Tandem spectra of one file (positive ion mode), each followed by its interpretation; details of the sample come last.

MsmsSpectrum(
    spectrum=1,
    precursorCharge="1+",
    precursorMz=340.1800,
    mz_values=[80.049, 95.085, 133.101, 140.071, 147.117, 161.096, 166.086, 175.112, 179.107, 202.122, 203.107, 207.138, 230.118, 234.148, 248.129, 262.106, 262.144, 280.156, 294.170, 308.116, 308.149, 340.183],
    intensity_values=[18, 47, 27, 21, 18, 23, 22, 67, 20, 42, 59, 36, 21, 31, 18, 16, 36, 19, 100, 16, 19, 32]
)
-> Likely calcium adduct ion: CaC16H30NO4+. tR 434 s.

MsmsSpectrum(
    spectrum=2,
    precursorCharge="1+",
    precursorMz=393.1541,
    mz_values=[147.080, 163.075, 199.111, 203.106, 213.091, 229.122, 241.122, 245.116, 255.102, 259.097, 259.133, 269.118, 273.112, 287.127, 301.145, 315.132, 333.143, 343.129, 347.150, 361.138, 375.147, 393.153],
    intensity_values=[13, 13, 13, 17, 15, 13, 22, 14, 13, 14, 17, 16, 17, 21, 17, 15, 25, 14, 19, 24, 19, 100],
    label=["C10H11O+", "C10H11O2+", "C14H15O+ (loss of C6H10O7)", "C13H15O2+ (loss of C7H10O6)", "C14H13O2+ (loss of C6H12O6)", "C15H17O2+ (loss of C5H8O6)", "C16H17O2+ (loss of C4H8O6)", "", "C16H15O3+ (loss of C4H10O5)", "C15H15O4+ (loss of C5H10O4)", "C16H19O3+ (loss of C4H6O5)", "", "C16H17O4+ (loss of C4H8O4)", "C17H19O4+ (loss of C3H6O4)", "", "", "", "", "", "", "", "C20H25O8+ precursor"]
)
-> Tentative composition C20H25O8+. tR 471 s.

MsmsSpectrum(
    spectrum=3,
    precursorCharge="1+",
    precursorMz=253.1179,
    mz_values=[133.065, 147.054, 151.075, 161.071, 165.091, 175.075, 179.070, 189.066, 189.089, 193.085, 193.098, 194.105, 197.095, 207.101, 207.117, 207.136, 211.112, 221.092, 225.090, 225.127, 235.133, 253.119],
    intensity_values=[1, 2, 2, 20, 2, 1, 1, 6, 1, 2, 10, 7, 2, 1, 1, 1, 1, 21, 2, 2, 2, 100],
    label=["C9H9O+ (loss of C3H8N2O3)", "C8H7N2O+ (loss of C4H10O3)", "C9H11O2+ (loss of C3H6N2O2)", "C9H9N2O+ (loss of C3H8O3)", "C10H13O2+ (loss of C2H4N2O2)", "C11H11O2+ (loss of CH6N2O2)", "C10H11O3+ (loss of C2H6N2O)", "C10H9N2O2+ (loss of C2H8O2)", "", "", "C10H13N2O2+ (loss of C2H4O2)", "C10H14N2O2+•", "", "", "", "", "", "C11H13N2O3+ (loss of CH4O)", "", "", "", "C12H17N2O4+ precursor"]
)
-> C12H17N2O4+; most likely C12H16N2O4 as [M+H]+. No structure assigned. tR 485 s.
Possible structures for C12H16N2O4 [M+H]+ (probability): methyl 3-[5-(3-methoxy-3-oxopropyl)pyrazin-2-yl]propanoate, COC(=O)CCc1cnc(CCC(=O)OC)cn1, p=0.11 | COC(=O)Nc1cc(C)c(NC(=O)OC)cc1C (in silico), p=0.03 | not listed, p=0.86

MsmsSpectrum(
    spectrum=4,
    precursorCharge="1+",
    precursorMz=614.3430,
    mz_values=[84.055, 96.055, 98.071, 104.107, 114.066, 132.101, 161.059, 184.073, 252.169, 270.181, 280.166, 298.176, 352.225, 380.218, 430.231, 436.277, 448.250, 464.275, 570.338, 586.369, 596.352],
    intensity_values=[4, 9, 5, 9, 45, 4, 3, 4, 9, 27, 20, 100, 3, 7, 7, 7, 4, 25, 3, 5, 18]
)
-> Small ions: 114.066 C4H8N3O+, 104.107 C5H14NO+, 96.055 C4H6N3+. Ranked ion formulas (unconfirmed): C33H48N3O8+ (80% of fragment height). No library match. tR 540 s.

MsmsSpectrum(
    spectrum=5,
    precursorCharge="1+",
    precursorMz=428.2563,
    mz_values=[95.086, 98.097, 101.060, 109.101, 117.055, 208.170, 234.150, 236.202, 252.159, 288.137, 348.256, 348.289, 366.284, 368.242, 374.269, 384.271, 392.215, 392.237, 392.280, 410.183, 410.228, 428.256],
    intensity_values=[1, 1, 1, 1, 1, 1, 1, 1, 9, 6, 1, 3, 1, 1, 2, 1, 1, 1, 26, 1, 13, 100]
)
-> Mass differences fit HCl to 392.280, HPO3 to 348.289. Formula: undetermined. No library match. tR 559 s.

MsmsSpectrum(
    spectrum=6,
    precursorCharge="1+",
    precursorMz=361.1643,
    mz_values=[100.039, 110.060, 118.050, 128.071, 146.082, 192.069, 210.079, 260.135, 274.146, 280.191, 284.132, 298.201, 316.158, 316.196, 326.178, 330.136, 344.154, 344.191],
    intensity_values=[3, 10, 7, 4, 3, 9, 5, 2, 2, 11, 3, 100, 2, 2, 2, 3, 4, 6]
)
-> Tentative composition C20H25O6+. This ion alone may not settle the call. Some main peaks are unassigned, so the spectrum may be mixed. tR 584 s.

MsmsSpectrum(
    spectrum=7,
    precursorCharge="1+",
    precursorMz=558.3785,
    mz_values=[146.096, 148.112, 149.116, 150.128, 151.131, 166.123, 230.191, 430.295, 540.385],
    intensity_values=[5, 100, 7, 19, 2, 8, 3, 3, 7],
    label=["C10H12N+", "C10H14N+", "", "C10H16N+", "", "C10H16NO+", "", "", ""]
)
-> Tentative composition C33H52NO6+. This ion alone may not settle the call. tR 600 s.

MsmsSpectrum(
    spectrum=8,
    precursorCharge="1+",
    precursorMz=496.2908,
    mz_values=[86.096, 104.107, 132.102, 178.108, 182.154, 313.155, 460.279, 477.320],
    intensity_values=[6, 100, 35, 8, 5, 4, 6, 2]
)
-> Small ions: 132.102 C6H14NO2+, 104.107 C5H14NO+, 86.096 C5H12N+. Formula: undetermined. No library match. tR 636 s.

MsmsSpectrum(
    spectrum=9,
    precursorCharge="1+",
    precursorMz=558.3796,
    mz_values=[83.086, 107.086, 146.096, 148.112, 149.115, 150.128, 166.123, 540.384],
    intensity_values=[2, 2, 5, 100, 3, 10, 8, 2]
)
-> Ranked ion formulas (unconfirmed): C33H52NO6+ (78% of fragment height). Under C33H52NO6+: fragments: 166.123 C10H16NO+, 150.128 C10H16N+, 148.112 C10H14N+, 146.096 C10H12N+. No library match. tR 658 s.

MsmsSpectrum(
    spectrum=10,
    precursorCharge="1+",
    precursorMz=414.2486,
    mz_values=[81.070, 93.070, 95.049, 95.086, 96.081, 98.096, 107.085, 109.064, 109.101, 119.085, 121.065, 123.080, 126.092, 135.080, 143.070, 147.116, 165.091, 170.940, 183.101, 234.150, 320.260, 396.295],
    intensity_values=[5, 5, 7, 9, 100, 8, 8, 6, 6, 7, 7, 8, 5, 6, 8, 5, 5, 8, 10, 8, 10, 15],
    label=["C6H9+", "C7H9+", "C6H7O+", "C7H11+", "C6H10N+", "C6H12N+", "C8H11+", "C7H9O+", "C8H13+", "C9H11+", "C8H9O+", "C8H11O+", "C7H12NO+", "C9H11O+", "C7H11O3+", "C11H15+", "C10H13O2+", "", "C10H15O3+", "", "", ""]
)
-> Tentative composition C21H36NO7+. tR 672 s.

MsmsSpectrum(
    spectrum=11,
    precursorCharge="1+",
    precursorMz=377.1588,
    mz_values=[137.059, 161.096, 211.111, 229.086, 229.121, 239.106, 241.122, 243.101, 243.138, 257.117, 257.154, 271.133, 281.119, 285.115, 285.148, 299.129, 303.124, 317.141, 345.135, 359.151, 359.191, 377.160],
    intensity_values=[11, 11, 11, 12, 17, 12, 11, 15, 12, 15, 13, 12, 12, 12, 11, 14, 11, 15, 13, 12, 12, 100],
    label=["C8H9O2+", "C11H13O+", "C15H15O+ (loss of C5H10O6)", "C14H13O3+ (loss of C6H12O4)", "C15H17O2+ (loss of C5H8O5)", "C16H15O2+ (loss of C4H10O5)", "C16H17O2+ (loss of C4H8O5)", "C15H15O3+ (loss of C5H10O4)", "C16H19O2+ (loss of C4H6O5)", "C16H17O3+ (loss of C4H8O4)", "C17H21O2+ (loss of C3H4O5)", "C17H19O3+ (loss of C3H6O4)", "", "", "C18H21O3+ (loss of C2H4O4)", "", "", "", "", "", "", "C20H25O7+ precursor"]
)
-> Tentative composition C20H25O7+. tR 674 s.

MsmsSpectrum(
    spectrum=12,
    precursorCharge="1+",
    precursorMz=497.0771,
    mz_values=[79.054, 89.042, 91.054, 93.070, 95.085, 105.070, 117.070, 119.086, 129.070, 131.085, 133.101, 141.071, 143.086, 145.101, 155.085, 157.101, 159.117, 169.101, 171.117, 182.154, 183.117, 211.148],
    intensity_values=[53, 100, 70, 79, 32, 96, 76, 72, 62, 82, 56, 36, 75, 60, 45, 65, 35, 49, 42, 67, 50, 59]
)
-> Small ions: 171.117 C13H15+, 169.101 C13H13+, 157.101 C12H13+, 155.085 C12H11+, 145.101 C11H13+, 143.086 C11H11+, 133.101 C10H13+, 131.085 C10H11+, 129.070 C10H9+, 119.086 C9H11+, 117.070 C9H9+, 105.070 C8H9+, 95.085 C7H11+, 93.070 C7H9+, 91.054 C7H7+, 79.054 C6H7+. Formula: undetermined. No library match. tR 702 s.

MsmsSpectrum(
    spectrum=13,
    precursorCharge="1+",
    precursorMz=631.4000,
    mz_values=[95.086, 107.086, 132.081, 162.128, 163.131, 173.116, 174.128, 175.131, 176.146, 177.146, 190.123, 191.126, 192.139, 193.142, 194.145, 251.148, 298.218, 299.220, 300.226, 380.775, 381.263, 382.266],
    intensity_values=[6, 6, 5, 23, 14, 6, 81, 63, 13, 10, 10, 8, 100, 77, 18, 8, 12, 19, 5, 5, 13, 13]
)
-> Small ions: 174.128 C12H16N+, 162.128 C11H16N+, 107.086 C8H11+, 95.086 C7H11+. Formula: undetermined. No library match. tR 709 s.

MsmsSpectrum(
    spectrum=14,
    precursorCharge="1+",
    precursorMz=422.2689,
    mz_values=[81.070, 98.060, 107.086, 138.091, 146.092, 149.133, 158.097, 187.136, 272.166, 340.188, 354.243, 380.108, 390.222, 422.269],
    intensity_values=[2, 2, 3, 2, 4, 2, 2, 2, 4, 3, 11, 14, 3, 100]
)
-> Small ions: 146.092 C5H12N3O2+, 138.091 C8H12NO+, 98.060 C5H8NO+, 81.070 C6H9+. Formula: undetermined. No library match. tR 716 s.

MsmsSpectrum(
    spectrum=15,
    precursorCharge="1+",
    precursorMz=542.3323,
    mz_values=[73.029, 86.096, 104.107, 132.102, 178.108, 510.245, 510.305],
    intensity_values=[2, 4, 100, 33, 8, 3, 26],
    label=["", "", "C5H14NO+", "C6H14NO2+", "C7H16NO4+", "", "C27H44NO8+ (loss of CH4O)"]
)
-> Tentative composition C28H48NO9+. tR 721 s.

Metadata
Source given for the study: environmental samples
Acquired on: Q Exactive
Preparation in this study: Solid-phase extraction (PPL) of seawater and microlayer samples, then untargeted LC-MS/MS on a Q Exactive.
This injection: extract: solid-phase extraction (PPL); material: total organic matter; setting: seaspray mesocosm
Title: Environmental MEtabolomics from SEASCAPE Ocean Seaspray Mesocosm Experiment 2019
